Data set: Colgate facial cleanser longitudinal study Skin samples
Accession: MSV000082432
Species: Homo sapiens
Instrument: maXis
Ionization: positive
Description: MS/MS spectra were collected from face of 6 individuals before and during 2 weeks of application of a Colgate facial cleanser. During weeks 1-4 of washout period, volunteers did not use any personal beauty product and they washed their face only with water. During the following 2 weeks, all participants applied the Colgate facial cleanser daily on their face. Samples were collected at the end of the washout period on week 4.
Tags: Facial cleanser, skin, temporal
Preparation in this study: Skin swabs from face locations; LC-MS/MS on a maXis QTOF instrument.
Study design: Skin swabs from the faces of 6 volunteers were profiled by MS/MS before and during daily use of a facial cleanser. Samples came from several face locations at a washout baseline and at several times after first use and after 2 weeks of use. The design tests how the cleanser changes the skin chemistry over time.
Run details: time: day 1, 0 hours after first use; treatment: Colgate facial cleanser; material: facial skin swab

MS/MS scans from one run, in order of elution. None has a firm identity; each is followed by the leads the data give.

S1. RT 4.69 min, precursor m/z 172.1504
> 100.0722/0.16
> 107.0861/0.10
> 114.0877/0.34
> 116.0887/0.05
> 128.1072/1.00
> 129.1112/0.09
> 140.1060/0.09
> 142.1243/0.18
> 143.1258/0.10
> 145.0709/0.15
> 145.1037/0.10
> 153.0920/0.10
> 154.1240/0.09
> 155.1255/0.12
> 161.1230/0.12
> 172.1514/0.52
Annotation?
No confident match or formula.

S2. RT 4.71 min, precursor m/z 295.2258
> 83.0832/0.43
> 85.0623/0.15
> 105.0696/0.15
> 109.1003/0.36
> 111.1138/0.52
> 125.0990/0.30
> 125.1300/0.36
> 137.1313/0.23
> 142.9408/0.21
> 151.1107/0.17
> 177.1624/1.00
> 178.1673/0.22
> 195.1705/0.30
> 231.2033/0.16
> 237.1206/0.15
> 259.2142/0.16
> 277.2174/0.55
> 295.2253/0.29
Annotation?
Composition C18H31O3+; not identified further. Some main peaks are unassigned, so the spectrum may be mixed.

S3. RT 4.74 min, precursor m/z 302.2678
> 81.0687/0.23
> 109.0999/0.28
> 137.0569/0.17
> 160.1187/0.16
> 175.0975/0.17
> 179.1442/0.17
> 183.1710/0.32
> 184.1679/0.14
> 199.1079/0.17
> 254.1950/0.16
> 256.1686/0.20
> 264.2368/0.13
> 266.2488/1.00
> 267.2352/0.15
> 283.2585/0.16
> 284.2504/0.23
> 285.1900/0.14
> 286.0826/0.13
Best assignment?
Tentative composition C17H36NO3+. Some main peaks are unassigned, so the spectrum may be mixed.

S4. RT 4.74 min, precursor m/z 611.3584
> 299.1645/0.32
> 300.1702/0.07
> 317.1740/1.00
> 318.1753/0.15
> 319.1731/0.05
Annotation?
Tentative composition C28H60NaO8S2+.

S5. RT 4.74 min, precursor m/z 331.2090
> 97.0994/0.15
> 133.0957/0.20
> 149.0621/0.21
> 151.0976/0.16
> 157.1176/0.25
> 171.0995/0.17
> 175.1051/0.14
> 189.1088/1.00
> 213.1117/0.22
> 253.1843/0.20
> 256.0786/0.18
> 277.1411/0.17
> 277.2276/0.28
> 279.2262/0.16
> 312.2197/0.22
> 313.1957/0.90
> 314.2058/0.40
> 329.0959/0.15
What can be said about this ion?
Fragments with one fitting formula: 133.0957 C5H13N2O2+. Candidate ion formulas, none certain: C13H27N6O4+, score 0.26.

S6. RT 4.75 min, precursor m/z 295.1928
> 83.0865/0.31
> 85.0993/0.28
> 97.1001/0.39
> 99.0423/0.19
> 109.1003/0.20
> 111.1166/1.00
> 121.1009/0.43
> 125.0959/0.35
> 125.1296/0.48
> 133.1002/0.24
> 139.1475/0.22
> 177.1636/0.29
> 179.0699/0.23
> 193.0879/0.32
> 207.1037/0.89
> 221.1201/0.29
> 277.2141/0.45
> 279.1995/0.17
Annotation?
Tentative composition C14H31O4S+. Confidence 0.69.
Chance of each structure for C14H30O4S [M+H]+: sodium-tetradecyl-sulfate, CCCCC(CC)CCC(CC(C)C)OS(=O)(=O)O: 0.22 | 2-hydroxytetradecane-1-sulfonic acid, CCCCCCCCCCCCC(O)CS(=O)(=O)O: 0.06 | 4-butyl-2-hydroxydecane-1-sulfonic acid, CCCCCCC(CCCC)CC(O)CS(=O)(=O)O: 0.06 | other: 0.66
Assigned peaks: 221.1201 C10H21O3S+ (C4H10O lost) | 207.1037 C9H19O3S+ (C5H12O lost) | 193.0879 C8H17O3S+ | 177.1636 C13H21+ | 139.1475 C10H19+ | 133.1002 C10H13+ | 125.0959 C8H13O+ | 121.1009 C9H13+ | 111.1166 C8H15+ | 109.1003 C8H13+ | 97.1001 C7H13+ | 83.0865 C6H11+

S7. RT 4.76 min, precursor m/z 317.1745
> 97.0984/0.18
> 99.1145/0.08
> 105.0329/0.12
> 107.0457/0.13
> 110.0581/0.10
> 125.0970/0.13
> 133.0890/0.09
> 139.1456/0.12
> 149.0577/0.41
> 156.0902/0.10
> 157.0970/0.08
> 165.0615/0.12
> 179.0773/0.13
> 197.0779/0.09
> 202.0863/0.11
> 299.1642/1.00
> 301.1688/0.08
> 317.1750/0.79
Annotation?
C19H25O4+; most likely C19H24O4 as [M+H]+. No structure assigned.

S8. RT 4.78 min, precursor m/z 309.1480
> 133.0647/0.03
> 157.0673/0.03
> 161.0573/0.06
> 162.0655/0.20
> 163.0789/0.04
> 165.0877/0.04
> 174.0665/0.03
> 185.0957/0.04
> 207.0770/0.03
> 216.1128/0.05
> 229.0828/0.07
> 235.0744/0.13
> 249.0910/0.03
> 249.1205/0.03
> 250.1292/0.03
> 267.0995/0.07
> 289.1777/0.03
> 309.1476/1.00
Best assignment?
Tentative composition C20H21O3+.

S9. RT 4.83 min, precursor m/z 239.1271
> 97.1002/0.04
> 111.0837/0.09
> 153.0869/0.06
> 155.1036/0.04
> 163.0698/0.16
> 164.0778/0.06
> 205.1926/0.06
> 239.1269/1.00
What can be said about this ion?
Tentative composition C11H20NaO4+. A better scan would help confirm this.

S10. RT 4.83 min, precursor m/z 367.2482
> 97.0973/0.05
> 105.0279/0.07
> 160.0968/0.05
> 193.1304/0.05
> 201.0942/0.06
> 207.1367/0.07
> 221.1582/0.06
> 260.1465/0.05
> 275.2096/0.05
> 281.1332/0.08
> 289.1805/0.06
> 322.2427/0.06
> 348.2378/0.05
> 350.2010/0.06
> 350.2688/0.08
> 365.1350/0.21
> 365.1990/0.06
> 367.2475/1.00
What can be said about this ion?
Tentative composition C21H35O5+. A better scan would help confirm this.

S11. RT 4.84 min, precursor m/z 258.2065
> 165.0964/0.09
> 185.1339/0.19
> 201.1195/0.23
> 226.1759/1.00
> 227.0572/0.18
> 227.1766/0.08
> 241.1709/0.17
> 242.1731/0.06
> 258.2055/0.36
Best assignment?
Tentative composition C14H28NO3+. A better scan would help confirm this. Some main peaks are unassigned, so the spectrum may be mixed.

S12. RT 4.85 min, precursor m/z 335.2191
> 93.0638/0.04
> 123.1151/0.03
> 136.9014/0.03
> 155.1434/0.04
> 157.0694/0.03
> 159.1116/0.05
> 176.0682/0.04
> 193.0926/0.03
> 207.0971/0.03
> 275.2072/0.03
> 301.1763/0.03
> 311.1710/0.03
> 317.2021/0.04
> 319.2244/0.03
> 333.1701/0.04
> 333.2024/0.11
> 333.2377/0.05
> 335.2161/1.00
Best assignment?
Tentative composition C18H32NaO4+. A better scan would help confirm this.

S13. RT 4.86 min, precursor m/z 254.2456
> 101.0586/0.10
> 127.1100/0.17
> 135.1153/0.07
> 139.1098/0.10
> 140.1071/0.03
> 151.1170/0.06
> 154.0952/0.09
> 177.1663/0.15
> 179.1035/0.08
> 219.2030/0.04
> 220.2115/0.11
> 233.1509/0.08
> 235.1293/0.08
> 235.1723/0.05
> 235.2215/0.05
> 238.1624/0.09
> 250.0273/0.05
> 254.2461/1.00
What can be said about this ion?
Tentative composition C16H32NO+. A better scan would help confirm this.

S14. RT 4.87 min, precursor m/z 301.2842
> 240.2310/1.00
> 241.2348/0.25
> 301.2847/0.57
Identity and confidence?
Likely lauramidopropyl dimethylamine oxide, CCCCCCCCCCCC(=O)NCCC[N+](C)(C)[O-] or a close isomer (C17H36N2O2, [M+H]+). Confidence 0.76.
Chance of each structure for C17H36N2O2 [M+H]+: lauramidopropyl dimethylamine oxide, CCCCCCCCCCCC(=O)NCCC[N+](C)(C)[O-]: 0.76 | other: 0.24
Assigned peaks: 301.2847 C17H37N2O2+ (precursor) | 240.2310 C15H30NO+ (C2H7NO lost)

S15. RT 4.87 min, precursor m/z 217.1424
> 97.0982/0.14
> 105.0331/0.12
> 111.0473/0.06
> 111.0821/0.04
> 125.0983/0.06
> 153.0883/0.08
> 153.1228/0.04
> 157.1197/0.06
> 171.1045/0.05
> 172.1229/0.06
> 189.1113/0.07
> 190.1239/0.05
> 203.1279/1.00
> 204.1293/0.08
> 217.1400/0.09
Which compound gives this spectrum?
C11H21O4+; most likely C11H20O4 as [M+H]+. No structure assigned. A better scan would help confirm this. Confidence 0.90.
Chance of each structure for C11H20O4 [M+H]+: Dimethyl azelate, COC(=O)CCCCCCCC(=O)OC: 0.24 | 10-Methoxy-10-oxodecanoic acid, COC(=O)CCCCCCCCC(=O)O: 0.05 | Undecanedioic acid, O=C(O)CCCCCCCCCC(=O)O: 0.04 | other: 0.67
Assigned peaks: 203.1279 C10H19O4+ (CH2 lost) | 189.1113 C9H17O4+ (C2H4 lost) | 105.0331 C7H5O+

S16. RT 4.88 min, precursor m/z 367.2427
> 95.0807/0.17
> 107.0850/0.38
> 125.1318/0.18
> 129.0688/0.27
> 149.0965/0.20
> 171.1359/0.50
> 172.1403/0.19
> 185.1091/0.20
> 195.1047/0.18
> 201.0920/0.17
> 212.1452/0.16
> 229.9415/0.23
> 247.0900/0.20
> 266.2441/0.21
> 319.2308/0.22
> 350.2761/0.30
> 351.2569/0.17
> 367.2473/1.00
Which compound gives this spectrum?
Fragments with one fitting formula: 125.1318 C9H17+, 107.0850 C8H11+.

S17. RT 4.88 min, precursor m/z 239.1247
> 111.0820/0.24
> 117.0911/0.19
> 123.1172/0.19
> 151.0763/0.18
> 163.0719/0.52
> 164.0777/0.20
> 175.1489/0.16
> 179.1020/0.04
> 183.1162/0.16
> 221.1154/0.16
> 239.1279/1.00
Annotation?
Losses from the precursor: H2O to 221.1154. Fragments with one fitting formula: 123.1172 C9H15+.

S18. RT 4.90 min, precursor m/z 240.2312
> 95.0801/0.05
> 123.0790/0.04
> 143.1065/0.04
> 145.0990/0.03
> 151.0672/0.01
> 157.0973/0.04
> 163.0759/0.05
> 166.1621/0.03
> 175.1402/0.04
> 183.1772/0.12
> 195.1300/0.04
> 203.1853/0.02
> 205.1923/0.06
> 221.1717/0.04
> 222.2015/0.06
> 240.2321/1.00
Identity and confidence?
Composition C15H30NO+; not identified further. A better scan would help confirm this.

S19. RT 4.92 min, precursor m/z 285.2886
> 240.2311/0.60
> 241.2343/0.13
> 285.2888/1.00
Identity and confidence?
[M+H]+ of C17H36N2O; a weak lead is N-[3-(Dimethylamino)propyl]dodecanamide, CCCCCCCCCCCC(=O)NCCCN(C)C or something close to it. A better scan would help confirm this. Confidence 0.66.
Chance of each structure for C17H36N2O [M+H]+: N-[3-(Dimethylamino)propyl]dodecanamide, CCCCCCCCCCCC(=O)NCCCN(C)C: 0.66 | other: 0.34
Assigned peaks: 285.2888 C17H37N2O+ (precursor) | 240.2311 C15H30NO+ (C2H7N lost)

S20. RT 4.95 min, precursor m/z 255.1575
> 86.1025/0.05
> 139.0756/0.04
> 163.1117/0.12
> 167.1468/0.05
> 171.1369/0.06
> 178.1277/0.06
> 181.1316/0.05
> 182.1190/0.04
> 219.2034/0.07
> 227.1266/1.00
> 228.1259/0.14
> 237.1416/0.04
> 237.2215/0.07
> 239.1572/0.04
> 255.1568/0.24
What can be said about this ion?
Tentative composition C14H23O4+. A better scan would help confirm this. Confidence 0.80.
Chance of each structure for C14H22O4 [M+H]+: ethyl 2-hydroxy-4-oxo-6-pentylcyclohex-2-ene-1-carboxylate, CCCCCC1CC(=O)C=C(O)C1C(=O)OCC: 0.04 | CCOC(=O)CC1(C)CCC2C1C(=O)OC2(C)C: 0.03 | CCCC12CCC(O1)C(C)(C(=O)OCC)C(=O)C2: 0.03 | other: 0.90
Assigned peaks: 255.1568 C14H23O4+ (precursor) | 227.1266 C12H19O4+ (C2H4 lost) | 171.1369 C10H19O2+ (C4H4O2 lost) | 163.1117 C11H15O+ (C3H8O3 lost) | 139.0756 C8H11O2+

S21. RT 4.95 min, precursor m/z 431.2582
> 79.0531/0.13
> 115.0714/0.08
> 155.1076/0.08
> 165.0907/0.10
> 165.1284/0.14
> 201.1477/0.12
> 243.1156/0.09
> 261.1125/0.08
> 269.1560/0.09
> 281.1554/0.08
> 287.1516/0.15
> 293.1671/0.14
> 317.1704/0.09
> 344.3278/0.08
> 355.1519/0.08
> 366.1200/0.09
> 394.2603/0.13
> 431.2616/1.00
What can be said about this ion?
Tentative composition C20H40NaO8+. Another ion of the same compound would help confirm this.

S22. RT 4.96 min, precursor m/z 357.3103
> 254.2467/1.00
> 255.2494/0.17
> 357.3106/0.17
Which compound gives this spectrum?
[M+H]+ of C20H40N2O3; a weak lead is carboxymethyl-dimethyl-[3-(tridecanoylamino)propyl]azanium, CCCCCCCCCCCCC(=O)NCCC[N+](C)(C)CC(=O)[O-] or something close to it. Confidence 0.63.
Chance of each structure for C20H40N2O3 [M+H]+: carboxymethyl-dimethyl-[3-(tridecanoylamino)propyl]azanium, CCCCCCCCCCCCC(=O)NCCC[N+](C)(C)CC(=O)[O-]: 0.63 | other: 0.37
Assigned peaks: 357.3106 C20H41N2O3+ (precursor) | 254.2467 C16H32NO+

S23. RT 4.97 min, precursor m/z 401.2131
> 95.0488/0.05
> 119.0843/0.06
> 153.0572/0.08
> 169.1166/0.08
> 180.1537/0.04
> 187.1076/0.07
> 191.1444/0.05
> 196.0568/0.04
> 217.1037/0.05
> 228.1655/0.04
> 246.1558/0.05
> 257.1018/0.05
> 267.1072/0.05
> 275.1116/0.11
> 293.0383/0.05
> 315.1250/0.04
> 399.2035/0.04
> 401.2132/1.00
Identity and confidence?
Tentative composition C18H34NaO8+. A better scan would help confirm this.

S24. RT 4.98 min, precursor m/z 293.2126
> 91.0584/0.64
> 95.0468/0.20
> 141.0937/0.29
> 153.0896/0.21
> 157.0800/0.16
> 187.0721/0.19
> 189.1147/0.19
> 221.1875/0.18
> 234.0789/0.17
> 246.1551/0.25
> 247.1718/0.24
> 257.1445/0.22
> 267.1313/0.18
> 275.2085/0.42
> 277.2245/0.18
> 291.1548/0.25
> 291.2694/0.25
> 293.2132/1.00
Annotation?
Tentative composition C18H29O3+. A better scan would help confirm this. Some main peaks are unassigned, so the spectrum may be mixed.

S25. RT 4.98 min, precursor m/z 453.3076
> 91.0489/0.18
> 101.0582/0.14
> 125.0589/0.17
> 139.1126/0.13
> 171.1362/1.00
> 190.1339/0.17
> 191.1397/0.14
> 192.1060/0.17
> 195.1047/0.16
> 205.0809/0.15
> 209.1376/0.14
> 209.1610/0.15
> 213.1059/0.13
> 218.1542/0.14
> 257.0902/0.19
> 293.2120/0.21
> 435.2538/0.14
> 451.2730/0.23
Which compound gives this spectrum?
Tentative composition C22H45O9+. A better scan would help confirm this. Some main peaks are unassigned, so the spectrum may be mixed.
